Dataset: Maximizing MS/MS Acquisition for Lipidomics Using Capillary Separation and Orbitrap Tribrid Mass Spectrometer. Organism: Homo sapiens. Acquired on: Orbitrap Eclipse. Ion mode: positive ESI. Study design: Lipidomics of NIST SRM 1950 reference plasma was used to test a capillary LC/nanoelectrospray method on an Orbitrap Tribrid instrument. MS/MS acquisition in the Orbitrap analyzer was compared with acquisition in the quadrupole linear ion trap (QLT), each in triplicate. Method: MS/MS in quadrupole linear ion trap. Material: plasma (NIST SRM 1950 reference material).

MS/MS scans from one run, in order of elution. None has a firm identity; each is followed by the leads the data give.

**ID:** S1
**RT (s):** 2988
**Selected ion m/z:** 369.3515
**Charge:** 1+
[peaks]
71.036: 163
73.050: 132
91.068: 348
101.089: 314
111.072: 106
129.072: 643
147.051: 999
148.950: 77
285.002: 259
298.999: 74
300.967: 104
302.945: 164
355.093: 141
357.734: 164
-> Tentative composition C27H45+. Possibly formed in the source. Some main peaks are unassigned, so the spectrum may be mixed.

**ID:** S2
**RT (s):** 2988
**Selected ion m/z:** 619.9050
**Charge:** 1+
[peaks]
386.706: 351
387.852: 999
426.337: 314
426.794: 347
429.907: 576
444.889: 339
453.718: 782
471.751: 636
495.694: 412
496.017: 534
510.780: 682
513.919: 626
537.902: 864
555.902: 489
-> Likely inorganic or metal-containing ion.

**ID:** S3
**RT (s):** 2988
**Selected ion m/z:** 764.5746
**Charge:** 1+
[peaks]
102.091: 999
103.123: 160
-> No formula scored well. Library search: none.

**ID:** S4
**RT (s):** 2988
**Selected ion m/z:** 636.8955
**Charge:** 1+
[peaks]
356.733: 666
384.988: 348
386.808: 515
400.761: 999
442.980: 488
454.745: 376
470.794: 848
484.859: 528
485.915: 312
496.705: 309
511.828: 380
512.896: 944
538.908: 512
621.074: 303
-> Likely inorganic or metal-containing ion.

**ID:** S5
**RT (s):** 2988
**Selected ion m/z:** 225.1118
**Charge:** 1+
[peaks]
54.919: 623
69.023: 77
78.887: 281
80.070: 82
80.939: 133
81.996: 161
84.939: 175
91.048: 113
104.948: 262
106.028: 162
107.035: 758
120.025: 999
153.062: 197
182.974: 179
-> The ion is C12H17O4+. This scan alone may not settle the call. Some main peaks are unassigned, so the spectrum may be mixed.

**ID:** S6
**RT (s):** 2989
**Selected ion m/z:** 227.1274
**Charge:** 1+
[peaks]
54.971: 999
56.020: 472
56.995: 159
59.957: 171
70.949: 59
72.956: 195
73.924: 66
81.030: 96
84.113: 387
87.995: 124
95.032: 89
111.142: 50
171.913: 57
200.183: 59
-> Tentative composition C12H19O4+. This scan alone may not settle the call. Some main peaks are unassigned, so the spectrum may be mixed.

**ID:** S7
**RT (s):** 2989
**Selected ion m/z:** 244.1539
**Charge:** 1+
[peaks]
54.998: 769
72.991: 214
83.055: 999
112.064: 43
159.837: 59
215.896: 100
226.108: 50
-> Tentative composition C12H22NO4+. This scan alone may not settle the call. Some main peaks are unassigned, so the spectrum may be mixed.

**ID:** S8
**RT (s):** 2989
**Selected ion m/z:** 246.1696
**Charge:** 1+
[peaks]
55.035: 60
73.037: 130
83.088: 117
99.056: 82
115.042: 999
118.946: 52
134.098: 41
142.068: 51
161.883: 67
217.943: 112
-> Tentative composition C12H24NO4+.

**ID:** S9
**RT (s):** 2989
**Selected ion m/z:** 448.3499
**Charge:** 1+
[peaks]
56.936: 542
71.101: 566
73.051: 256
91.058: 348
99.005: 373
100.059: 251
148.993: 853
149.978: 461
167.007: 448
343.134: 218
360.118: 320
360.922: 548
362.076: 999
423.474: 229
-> No formula scored well. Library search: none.

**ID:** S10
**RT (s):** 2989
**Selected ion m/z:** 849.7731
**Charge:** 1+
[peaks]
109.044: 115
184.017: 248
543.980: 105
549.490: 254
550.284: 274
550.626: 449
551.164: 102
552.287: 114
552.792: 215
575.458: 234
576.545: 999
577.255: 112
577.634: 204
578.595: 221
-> Tentative composition C53H102NO6+. The selected precursor is its M+1 isotope peak.

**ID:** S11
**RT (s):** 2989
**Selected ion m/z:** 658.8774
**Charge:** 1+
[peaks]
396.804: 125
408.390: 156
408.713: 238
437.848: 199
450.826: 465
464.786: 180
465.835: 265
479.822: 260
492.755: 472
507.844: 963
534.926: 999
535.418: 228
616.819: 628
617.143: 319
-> Likely inorganic or metal-containing ion.

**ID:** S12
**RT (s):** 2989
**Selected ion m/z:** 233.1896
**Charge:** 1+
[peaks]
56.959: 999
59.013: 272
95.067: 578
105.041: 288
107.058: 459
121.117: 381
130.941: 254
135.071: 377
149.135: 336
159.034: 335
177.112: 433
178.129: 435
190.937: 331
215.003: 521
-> No formula scored well. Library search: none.

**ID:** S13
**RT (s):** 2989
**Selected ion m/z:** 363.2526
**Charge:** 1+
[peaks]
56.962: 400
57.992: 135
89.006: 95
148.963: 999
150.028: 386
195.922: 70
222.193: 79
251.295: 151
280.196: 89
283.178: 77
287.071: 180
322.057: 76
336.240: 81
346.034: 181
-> The ion is C22H35O4+. This scan alone may not settle the call. Some main peaks are unassigned, so the spectrum may be mixed.

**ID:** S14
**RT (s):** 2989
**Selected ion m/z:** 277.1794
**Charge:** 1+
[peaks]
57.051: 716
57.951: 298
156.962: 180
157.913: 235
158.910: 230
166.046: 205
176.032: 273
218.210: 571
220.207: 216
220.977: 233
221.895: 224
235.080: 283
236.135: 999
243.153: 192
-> No formula scored well. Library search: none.

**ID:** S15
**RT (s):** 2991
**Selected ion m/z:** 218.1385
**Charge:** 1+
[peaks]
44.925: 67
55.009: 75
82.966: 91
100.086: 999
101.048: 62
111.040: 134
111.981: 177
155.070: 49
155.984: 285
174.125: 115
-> Tentative composition C10H20NO4+. Some main peaks are unassigned, so the spectrum may be mixed.
